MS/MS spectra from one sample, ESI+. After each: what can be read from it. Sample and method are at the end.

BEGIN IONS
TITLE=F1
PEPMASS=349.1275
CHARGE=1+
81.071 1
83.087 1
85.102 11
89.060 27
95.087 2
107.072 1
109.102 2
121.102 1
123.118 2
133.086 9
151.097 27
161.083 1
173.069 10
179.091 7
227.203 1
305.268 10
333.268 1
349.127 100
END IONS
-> Small ions: 161.083 C8H9N4+, 89.060 C4H9O2+, 85.102 C6H13+. Possible markers: 89.060 (polyethylene glycol unit). Formula: undetermined. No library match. Retention 355 s.

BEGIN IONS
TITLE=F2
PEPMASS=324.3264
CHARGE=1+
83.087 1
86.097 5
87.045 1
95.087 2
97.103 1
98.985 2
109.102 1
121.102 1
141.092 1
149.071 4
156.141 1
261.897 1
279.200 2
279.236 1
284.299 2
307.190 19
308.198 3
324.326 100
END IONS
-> Small ions: 109.102 C8H13+, 86.097 C5H12N+. Possible markers: 86.097 (leucine or isoleucine immonium). Formula: undetermined. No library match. Retention 371 s.

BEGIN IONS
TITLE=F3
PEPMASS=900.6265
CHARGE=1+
91.058 9
147.120 20
213.007 12
214.986 15
229.001 42
247.012 11
254.963 11 C5H3O12+
254.998 8 C6H7O11+
267.090 10 C16H13NO3+•
281.105 13 C17H15NO3+•
283.085 9
325.077 11 C11H17O11+
409.172 10 C17H29O11+
433.298 100
434.300 37
509.295 10 C22H46NaO11+
579.375 16 C27H56NaO11+
580.373 7
END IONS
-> Best ion formula, uncertain: C43H91NNaO16+. This ion alone may not settle the call. Retention 360 s.

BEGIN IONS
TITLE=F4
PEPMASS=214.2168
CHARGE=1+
81.071 4
83.087 3 C6H11+ loss of C7H17NO
95.086 7 C7H11+ loss of C6H17NO
99.082 1 C6H11O+ loss of C7H17N
109.102 2
116.054 1
119.086 1
121.103 1
130.062 4
130.123 16 C7H16NO+ loss of C6H12
131.127 3
134.073 2
161.135 4
172.074 3
173.084 1
179.144 1
198.152 3
214.216 100 precursor
END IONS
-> C13H28NO+; most likely C13H27NO as [M+H]+. No structure assigned. Retention 361 s.

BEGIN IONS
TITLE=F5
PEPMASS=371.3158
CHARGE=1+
81.071 5
83.050 7 C5H7O+
95.086 7 C7H11+
97.102 4 C7H13+
101.060 63 C5H9O2+
102.064 4
109.103 4
111.044 62 C6H7O2+
112.049 4
129.055 91 C6H9O3+
130.058 7
135.119 4
138.056 4
147.065 100 C6H11O4+
148.070 5
151.086 7
179.082 22
268.267 4
END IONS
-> Likely Di(2-ethylhexyl) adipate, CCCCC(CC)COC(=O)CCCCC(=O)OCC(CC)CCCC (C22H42O4, [M+H]+). Class: Fatty Acyls. Retention 360 s.
Ranked candidates for C22H42O4 [M+H]+: Di(2-ethylhexyl) adipate, CCCCC(CC)COC(=O)CCCCC(=O)OCC(CC)CCCC: 83%; other: 17%

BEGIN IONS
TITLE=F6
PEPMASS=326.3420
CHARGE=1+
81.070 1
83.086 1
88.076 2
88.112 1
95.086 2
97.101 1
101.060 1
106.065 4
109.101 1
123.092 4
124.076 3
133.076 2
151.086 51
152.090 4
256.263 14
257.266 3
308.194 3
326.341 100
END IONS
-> Ion formula C21H44NO+; adduct and structure open. This scan alone may not settle the call. Retention 360 s.

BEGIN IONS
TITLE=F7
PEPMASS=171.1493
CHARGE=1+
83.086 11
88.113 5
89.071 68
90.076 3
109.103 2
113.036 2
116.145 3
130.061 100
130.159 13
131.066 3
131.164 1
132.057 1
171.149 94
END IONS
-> Best ion formula, uncertain: C9H19N2O+. Retention 392 s.

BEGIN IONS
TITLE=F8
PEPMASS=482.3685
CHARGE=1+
83.087 5 C6H11+
85.102 25 C6H13+
89.060 100 C4H9O2+
95.087 4
97.102 7 C7H13+
123.118 4
133.086 64 C6H13O3+
135.119 3
138.933 3
177.112 24 C8H17O4+
181.070 3
205.109 4
220.971 4
243.236 5
283.175 28 C12H27O7+ loss of C12H25NO
284.182 4
437.345 28
440.854 4
END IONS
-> C24H52NO8+; most likely C24H48O8 as [M+NH4]+. No structure assigned. Class: Carboxylic acids and derivatives. Retention 391 s.

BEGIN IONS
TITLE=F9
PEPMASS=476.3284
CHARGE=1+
81.071 3
95.087 3
98.985 4
109.103 1
235.052 28 C12H12O3P+
236.059 4
291.114 51 C16H20O3P+ loss of C12H27N
292.118 10
311.292 5
347.118 3
347.177 100 C20H28O3P+ loss of C8H19N
348.180 25
349.186 1
403.239 42 C24H36O3P+ loss of C4H11N
404.244 13
447.353 2
459.302 18 C28H44O3P+ loss of NH3
460.305 7
END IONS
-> Tentatively bis(2,4-ditert-butylphenyl) hydrogen phosphite, CC(C)(C)c1ccc(OP(O)Oc2ccc(C(C)(C)C)cc2C(C)(C)C)c(C(C)(C)C)c1 (C28H43O3P, [M+NH4]+). Class: Benzene and substituted derivatives. Retention 361 s.
Ranked candidates for C28H43O3P [M+NH4]+: bis(2,4-ditert-butylphenyl) hydrogen phosphite, CC(C)(C)c1ccc(OP(O)Oc2ccc(C(C)(C)C)cc2C(C)(C)C)c(C(C)(C)C)c1: 58%; other: 42%

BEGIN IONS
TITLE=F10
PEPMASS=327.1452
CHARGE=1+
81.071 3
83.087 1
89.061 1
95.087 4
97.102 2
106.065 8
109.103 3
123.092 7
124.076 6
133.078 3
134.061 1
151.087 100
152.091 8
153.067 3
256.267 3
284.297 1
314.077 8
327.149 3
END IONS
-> Candidate ion formulas, none certain: C17H19N4O3+ (score 0.64, explains 58%). The first would be C17H18N4O3 as [M+H]+. If C17H19N4O3+: assigned ions: 151.087 C8H11N2O+, 124.076 C7H10NO+, 123.092 C7H11N2+, 106.065 C7H8N+. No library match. Retention 364 s.

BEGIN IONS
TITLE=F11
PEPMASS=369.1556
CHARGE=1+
95.086 6 C7H11+
97.102 5 C7H13+
101.060 23 C5H9O2+
106.066 7 C7H8N+
109.102 5 C8H13+
111.044 26 C6H7O2+
123.092 5 C7H11N2+
124.077 4
129.055 39 C6H9O3+
133.076 10 C8H9N2+
147.065 42 C6H11O4+
149.071 8
151.087 100 C8H11N2O+
152.090 10
177.068 5
193.097 5 C10H13N2O2+ loss of C9H8N2O2
327.145 8 C17H19N4O3+ loss of C2H2O
353.341 11
END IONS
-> Tentatively COc1ccc(C=NNC(=O)CC(=O)NN=Cc2ccc(OC)cc2)cc1 (C19H20N4O4, [M+H]+). Retention 359 s.
Ranked candidates for C19H20N4O4 [M+H]+: COc1ccc(C=NNC(=O)CC(=O)NN=Cc2ccc(OC)cc2)cc1: 68%; other: 32%

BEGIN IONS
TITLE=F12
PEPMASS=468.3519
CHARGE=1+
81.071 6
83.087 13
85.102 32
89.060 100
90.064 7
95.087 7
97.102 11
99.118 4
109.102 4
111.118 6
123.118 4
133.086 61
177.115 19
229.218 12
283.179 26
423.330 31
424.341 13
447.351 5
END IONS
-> Neutral losses: CH3NO to 423.330. Small ions: 97.102 C7H13+, 89.060 C4H9O2+, 85.102 C6H13+. Possible markers: 89.060 (polyethylene glycol unit). Candidate ion formulas, none certain: C23H50NO8+ (score 0.25, explains 44%). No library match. Retention 381 s.

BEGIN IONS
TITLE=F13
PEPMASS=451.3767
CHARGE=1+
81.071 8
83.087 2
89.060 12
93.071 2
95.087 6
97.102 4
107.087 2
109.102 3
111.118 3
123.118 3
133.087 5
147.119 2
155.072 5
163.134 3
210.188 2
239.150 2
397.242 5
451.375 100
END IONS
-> Small ions: 109.102 C8H13+, 97.102 C7H13+, 89.060 C4H9O2+. Possible markers: 89.060 (polyethylene glycol unit). Formula: undetermined. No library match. Retention 362 s.

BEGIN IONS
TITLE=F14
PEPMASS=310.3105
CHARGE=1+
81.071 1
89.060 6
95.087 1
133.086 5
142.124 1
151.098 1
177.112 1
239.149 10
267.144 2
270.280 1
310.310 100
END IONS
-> Small ions: 89.060 C4H9O2+. Possible markers: 89.060 (polyethylene glycol unit). Formula: undetermined. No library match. Retention 363 s.

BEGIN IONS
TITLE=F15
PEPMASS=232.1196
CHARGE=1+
83.061 41 C4H7N2+ loss of C7H7N3O
107.062 12
112.088 2
122.073 2
124.089 5
148.087 22 C8H10N3+ loss of C3H4N2O
149.073 2
150.066 100 C7H8N3O+ loss of C4H6N2
150.104 2
151.070 11
151.099 2
163.100 2
174.128 8
175.100 2
188.092 13
190.111 2
192.125 2
232.123 42
END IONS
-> C11H14N5O+; most likely C11H13N5O as [M+H]+. No structure assigned. This scan alone may not settle the call. Retention 389 s.

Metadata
Mass spectrometer: Q Exactive
Run type: blank
Study: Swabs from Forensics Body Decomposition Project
